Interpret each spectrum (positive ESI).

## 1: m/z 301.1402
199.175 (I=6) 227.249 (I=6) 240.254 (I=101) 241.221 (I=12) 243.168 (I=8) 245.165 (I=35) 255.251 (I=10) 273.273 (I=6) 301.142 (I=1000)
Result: Composition C16H22NaO4+; not identified further. This ion alone may not settle the call. Observed at 30.5 min.

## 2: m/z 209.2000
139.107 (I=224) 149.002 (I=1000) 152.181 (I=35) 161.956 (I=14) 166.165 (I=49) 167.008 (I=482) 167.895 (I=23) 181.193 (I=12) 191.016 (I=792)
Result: Reads as siloxane background ion. This scan alone may not settle the call. Observed at 30.3 min.

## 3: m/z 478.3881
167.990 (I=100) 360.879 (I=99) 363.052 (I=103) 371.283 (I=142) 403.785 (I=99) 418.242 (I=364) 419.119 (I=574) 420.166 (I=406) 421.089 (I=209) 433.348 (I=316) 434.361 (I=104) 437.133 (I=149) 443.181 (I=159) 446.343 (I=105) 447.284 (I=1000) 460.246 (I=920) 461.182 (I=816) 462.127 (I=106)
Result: Tentative composition C29H52NO4+. Some main peaks are unassigned, so the spectrum may be mixed. Observed at 31.2 min.

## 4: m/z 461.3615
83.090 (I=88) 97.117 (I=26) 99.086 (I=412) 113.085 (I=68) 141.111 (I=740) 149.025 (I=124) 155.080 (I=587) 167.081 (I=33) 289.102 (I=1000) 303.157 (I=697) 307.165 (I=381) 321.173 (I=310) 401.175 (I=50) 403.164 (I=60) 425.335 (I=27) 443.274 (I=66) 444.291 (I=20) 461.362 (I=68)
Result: Tentative composition C29H49O4+. This ion alone may not settle the call. Some main peaks are unassigned, so the spectrum may be mixed. Observed at 30.0 min.

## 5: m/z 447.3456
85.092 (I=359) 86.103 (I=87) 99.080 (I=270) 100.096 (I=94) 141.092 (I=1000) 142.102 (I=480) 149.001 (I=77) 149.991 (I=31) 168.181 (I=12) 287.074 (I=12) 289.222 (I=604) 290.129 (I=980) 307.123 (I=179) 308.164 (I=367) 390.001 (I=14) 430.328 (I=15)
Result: Tentative composition C28H47O4+. This scan alone may not settle the call. Some main peaks are unassigned, so the spectrum may be mixed. Observed at 30.8 min.

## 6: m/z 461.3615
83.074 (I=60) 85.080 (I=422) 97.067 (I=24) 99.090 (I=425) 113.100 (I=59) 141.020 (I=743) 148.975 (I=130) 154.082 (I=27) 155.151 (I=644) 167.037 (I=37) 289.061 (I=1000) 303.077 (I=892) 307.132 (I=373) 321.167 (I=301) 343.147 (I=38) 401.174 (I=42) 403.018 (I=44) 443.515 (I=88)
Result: Tentative composition C29H49O4+. This ion alone may not settle the call. Some main peaks are unassigned, so the spectrum may be mixed. Observed at 30.7 min.

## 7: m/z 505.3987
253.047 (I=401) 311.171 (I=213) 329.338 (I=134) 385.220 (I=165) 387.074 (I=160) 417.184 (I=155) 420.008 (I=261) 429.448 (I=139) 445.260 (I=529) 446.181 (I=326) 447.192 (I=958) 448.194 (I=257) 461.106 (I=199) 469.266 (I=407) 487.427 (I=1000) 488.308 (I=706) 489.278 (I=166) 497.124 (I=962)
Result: Tentative composition C30H53N2O4+. This scan alone may not settle the call. Some main peaks are unassigned, so the spectrum may be mixed. Observed at 30.0 min.

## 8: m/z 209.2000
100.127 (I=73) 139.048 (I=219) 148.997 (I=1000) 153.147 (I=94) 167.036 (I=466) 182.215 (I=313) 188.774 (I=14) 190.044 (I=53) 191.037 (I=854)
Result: Reads as siloxane background ion. This scan alone may not settle the call. Observed at 30.4 min.

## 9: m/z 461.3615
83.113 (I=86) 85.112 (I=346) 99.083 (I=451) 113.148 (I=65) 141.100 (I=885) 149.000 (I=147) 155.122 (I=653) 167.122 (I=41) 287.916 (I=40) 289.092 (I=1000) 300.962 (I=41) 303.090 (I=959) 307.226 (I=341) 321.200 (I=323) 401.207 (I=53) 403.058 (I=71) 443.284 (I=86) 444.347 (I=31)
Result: Tentative composition C29H49O4+. This ion alone may not settle the call. Some main peaks are unassigned, so the spectrum may be mixed. Observed at 31.2 min.

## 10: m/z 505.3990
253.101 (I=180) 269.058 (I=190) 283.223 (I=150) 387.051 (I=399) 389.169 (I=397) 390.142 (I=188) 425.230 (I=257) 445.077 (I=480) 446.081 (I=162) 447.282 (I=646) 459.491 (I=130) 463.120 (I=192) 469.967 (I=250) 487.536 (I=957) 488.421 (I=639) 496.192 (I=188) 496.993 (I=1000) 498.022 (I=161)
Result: Tentative composition C30H53N2O4+. This scan alone may not settle the call. Some main peaks are unassigned, so the spectrum may be mixed. Observed at 29.9 min.

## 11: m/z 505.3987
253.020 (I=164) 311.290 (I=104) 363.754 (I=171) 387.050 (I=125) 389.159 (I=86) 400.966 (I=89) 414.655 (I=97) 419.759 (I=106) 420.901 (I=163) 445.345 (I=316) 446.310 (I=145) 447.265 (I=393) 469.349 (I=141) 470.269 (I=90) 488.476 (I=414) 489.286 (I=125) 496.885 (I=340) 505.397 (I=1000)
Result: Tentative composition C30H53N2O4+. This scan alone may not settle the call. Observed at 30.5 min.

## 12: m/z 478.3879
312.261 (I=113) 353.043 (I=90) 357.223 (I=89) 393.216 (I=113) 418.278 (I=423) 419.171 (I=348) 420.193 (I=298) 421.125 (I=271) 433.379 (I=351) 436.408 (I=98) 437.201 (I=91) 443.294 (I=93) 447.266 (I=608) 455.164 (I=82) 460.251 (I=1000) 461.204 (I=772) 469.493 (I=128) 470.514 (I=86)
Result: Tentative composition C29H52NO4+. Some main peaks are unassigned, so the spectrum may be mixed. Observed at 30.4 min.

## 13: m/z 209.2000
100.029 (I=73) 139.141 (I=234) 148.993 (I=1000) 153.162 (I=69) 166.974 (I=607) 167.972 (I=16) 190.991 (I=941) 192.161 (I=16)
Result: Reads as siloxane background ion. This scan alone may not settle the call. Observed at 31.3 min.

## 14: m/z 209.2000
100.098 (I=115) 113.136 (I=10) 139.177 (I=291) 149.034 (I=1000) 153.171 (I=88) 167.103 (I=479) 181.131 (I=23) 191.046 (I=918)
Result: Reads as siloxane background ion. This scan alone may not settle the call. Observed at 31.1 min.

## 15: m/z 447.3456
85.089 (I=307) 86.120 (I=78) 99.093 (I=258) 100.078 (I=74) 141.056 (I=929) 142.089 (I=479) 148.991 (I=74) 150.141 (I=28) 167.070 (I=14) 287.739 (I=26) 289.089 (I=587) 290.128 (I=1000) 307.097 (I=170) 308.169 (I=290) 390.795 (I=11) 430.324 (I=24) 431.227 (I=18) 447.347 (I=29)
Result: Tentative composition C28H47O4+. This scan alone may not settle the call. Some main peaks are unassigned, so the spectrum may be mixed. Observed at 30.1 min.

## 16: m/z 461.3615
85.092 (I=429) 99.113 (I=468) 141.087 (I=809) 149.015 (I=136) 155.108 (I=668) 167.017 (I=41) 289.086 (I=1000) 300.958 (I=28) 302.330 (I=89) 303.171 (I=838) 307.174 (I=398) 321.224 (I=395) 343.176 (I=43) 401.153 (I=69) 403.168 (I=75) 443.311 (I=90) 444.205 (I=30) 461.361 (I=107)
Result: Tentative composition C29H49O4+. This ion alone may not settle the call. Some main peaks are unassigned, so the spectrum may be mixed. Observed at 31.0 min.

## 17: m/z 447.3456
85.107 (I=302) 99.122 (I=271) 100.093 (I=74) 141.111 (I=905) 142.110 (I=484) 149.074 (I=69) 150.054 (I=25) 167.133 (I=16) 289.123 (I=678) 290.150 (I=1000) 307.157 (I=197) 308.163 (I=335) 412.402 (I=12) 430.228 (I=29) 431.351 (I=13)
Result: Tentative composition C28H47O4+. This scan alone may not settle the call. Some main peaks are unassigned, so the spectrum may be mixed. Observed at 30.4 min.

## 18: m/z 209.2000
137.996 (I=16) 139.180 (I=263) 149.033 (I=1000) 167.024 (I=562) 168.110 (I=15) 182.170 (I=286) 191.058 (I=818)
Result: Reads as siloxane background ion. This scan alone may not settle the call. Observed at 30.8 min.

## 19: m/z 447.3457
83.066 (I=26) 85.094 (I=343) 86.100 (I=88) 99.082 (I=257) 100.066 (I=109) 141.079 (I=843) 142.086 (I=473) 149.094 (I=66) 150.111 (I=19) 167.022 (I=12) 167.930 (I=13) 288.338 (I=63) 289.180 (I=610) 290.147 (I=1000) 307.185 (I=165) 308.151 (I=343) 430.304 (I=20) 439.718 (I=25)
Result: C28H47O4+; most likely C28H46O4 as [M+H]+. No structure assigned. Some main peaks are unassigned, so the spectrum may be mixed. Observed at 30.6 min.

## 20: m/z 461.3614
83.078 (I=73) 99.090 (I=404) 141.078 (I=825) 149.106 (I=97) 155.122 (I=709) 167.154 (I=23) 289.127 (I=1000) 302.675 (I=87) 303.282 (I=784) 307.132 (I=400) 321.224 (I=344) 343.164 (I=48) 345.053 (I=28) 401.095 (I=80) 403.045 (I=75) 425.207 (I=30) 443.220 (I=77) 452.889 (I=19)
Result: Tentative composition C29H49O4+. This ion alone may not settle the call. Some main peaks are unassigned, so the spectrum may be mixed. Observed at 31.5 min.

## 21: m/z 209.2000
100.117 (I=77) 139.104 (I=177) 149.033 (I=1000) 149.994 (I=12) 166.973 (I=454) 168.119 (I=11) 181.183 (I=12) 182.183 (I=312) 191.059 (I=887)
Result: Tentative composition C13H25N2+. This scan alone may not settle the call. Some main peaks are unassigned, so the spectrum may be mixed. Observed at 29.9 min.

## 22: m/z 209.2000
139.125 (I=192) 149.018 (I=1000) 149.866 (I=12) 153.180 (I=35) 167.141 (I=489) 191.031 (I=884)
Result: Reads as siloxane background ion. This scan alone may not settle the call. Observed at 30.9 min.

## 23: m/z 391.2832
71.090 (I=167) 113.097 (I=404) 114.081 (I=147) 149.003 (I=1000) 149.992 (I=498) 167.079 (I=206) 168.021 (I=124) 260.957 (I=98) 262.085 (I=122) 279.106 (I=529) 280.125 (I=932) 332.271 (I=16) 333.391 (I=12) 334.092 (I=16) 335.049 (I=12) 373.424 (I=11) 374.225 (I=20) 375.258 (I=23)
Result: Tentative composition C24H39O4+. Some main peaks are unassigned, so the spectrum may be mixed. Observed at 30.8 min.

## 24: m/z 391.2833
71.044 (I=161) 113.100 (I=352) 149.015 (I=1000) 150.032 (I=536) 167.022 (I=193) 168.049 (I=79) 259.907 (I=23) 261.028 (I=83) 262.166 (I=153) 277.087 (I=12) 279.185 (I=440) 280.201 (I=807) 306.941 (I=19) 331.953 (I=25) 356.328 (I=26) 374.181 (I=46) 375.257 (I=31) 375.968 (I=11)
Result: Tentative composition C24H39O4+. This scan alone may not settle the call. Some main peaks are unassigned, so the spectrum may be mixed. Observed at 31.1 min.

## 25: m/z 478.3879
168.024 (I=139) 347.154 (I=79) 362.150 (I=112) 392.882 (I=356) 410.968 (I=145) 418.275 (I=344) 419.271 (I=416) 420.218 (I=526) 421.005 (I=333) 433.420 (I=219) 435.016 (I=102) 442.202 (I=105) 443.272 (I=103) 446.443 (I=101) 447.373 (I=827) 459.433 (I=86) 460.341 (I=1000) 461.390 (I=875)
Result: Tentative composition C29H52NO4+. Some main peaks are unassigned, so the spectrum may be mixed. Observed at 30.9 min.

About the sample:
Acquired on: LTQ Velos ETD
Run type: pooled QC
Method: LC-MS/MS lipidomics, positive mode
Project: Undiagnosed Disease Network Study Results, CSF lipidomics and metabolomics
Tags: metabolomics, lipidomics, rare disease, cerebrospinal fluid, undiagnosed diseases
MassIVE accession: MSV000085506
